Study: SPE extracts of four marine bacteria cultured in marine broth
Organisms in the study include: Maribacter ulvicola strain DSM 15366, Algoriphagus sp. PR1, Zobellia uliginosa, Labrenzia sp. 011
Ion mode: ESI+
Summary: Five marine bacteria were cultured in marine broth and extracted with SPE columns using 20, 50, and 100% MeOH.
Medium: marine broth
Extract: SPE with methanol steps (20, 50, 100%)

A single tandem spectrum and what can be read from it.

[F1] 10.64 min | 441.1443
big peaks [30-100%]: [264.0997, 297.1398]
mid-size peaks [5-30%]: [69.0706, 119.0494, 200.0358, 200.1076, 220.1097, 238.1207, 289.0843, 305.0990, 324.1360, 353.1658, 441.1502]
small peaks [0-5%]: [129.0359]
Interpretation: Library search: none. Formula candidates: C26H21N2O5+ (91% of fragment height); C18H25N4O7S+ (100% of fragment height). Assuming C26H21N2O5+: fragment formulas: 353.1658 C24H21N2O+, 297.1398 C21H17N2+, 289.0843 C19H13O3+, 200.1076 C13H14NO+, 119.0494 C8H7O+, 69.0706 C5H9+.
